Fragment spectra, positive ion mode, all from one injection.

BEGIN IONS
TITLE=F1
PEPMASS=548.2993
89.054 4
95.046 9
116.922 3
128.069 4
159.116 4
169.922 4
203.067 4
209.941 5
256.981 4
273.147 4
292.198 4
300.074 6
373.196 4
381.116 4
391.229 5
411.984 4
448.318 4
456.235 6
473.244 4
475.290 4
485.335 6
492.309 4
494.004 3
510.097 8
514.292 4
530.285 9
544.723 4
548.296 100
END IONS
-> Best ion formula, uncertain: C31H43NNaO6+. Another ion of the same compound would help confirm this. tR 5.2 min.

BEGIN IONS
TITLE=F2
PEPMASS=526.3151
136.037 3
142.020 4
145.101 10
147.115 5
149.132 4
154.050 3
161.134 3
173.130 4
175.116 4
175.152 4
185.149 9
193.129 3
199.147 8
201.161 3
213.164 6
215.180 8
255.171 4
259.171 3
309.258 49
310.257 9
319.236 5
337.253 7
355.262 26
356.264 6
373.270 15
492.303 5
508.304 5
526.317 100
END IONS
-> Best ion formula, uncertain: C31H44NO6+. A better scan would help confirm this. tR 5.3 min.
Peaks: 526.317: C31H44NO6+ (precursor); 508.304: C31H42NO5+; 355.262: C24H35O2+; 337.253: C24H33O+; 309.258: C23H33+; 215.180: C16H23+; 213.164: C16H21+; 199.147: C15H19+; 154.050: C7H8NO3+; 149.132: C11H17+; 145.101: C11H13+

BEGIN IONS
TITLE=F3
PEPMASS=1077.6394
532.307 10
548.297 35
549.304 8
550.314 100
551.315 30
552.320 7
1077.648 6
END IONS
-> Best ion formula, uncertain: C62H90N2NaO12+. Some main peaks are unassigned, so the spectrum may be mixed. tR 5.5 min.

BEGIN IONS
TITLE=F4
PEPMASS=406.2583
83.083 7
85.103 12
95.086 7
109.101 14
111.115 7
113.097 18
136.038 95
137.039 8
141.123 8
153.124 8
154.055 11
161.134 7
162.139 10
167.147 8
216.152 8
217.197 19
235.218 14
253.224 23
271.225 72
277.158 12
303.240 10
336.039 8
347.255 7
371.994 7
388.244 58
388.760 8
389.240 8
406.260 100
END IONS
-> Likely formula C23H35NO5 ([M+H]+, ion C23H36NO5+). tR 6.0 min.
Peaks: 406.260: C23H36NO5+ (precursor); 347.255: C22H35O3+; 277.158: C20H21O+; 271.225: C16H31O3+; 136.038: C7H6NO2+; 109.101: C8H13+; 95.086: C7H11+
Ranked candidates for C23H35NO5 [M+H]+: 0.11 CCCCCCCCCCCCCC(=O)CC(=O)OCc1cccc([N+](=O)[O-])c1 (in silico); 0.89 something else

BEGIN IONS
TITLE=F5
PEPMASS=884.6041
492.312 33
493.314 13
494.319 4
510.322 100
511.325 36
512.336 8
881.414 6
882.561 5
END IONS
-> Likely formula C22H43NO5S ([2M+NH4]+, ion C44H90N3O10S2+). Another ion of the same compound would help confirm this. tR 6.4 min.
Peaks: 512.336: C23H50N3O7S+; 510.322: C23H48N3O7S+; 492.312: C23H46N3O6S+

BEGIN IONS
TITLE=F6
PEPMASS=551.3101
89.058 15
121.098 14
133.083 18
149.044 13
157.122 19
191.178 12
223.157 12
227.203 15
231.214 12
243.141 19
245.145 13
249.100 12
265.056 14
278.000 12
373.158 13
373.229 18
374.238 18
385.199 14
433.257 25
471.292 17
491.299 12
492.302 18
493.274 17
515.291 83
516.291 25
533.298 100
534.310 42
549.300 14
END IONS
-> Precursor loses H2O to 533.298, C12H20O10 to 227.203. Formula: undetermined. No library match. tR 6.5 min.

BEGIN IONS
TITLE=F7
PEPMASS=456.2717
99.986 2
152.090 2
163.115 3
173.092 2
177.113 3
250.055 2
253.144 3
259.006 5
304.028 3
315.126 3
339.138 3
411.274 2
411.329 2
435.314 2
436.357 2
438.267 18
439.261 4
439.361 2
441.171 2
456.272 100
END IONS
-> Ion formula C25H39NNaO5+; adduct and structure open. Another ion of the same compound would help confirm this. tR 6.5 min.

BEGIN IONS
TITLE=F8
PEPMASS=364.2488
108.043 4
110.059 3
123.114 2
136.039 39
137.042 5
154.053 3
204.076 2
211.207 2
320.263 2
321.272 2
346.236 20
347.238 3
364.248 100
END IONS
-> Likely formula C21H33NO4 ([M+H]+, ion C21H34NO4+). A better scan would help confirm this. tR 6.8 min.
Peaks: 364.248: C21H34NO4+ (precursor); 346.236: C21H32NO3+; 211.207: C14H27O+; 136.039: C7H6NO2+; 110.059: C6H8NO+
Ranked candidates for C21H33NO4 [M+H]+: 0.12 2-hydroxy-5-(tetradecanoylamino)benzoic acid, CCCCCCCCCCCCCC(=O)Nc1ccc(O)c(C(=O)O)c1; 0.04 2-hydroxy-4-(tetradecanoylamino)benzoic acid, CCCCCCCCCCCCCC(=O)Nc1ccc(C(=O)O)c(O)c1; 0.84 something else

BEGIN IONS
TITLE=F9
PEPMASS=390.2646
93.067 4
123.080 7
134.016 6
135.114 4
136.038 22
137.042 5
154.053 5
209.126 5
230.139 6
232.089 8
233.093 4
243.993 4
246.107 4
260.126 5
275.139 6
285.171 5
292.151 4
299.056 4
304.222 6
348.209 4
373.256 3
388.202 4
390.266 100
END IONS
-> Best ion formula, uncertain: C23H36NO4+. tR 7.0 min.

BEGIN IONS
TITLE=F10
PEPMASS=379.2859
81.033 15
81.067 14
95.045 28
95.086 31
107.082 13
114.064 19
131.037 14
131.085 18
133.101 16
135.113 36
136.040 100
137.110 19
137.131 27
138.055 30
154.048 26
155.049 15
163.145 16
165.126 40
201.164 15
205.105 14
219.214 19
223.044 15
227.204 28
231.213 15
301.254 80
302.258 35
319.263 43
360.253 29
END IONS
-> Ion formula C23H39O4+; adduct and structure open. A better scan would help confirm this. tR 7.1 min.

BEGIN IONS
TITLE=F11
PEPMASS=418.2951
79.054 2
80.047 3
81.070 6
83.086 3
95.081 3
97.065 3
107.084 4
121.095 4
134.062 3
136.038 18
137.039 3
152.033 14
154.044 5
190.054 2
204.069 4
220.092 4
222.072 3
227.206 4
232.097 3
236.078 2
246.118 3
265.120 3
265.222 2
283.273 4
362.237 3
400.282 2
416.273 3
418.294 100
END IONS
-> Best ion formula, uncertain: C25H40NO4+. tR 7.5 min.

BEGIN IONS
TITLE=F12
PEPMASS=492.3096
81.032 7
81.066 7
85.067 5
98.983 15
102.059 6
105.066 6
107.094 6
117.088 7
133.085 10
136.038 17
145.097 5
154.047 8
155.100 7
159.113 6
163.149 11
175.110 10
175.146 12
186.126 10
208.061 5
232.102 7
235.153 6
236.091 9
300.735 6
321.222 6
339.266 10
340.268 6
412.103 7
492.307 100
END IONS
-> By mass alone: 163.149 C12H19+, 105.066 C3H9N2O2+. Formula: undetermined. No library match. tR 7.6 min.

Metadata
Organism: Homo sapiens
MS platform: maXis
Study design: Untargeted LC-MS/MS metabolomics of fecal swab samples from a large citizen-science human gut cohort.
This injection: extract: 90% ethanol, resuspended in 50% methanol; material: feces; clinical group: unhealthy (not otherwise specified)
Dataset: AmericanGut3K dataset
Accession: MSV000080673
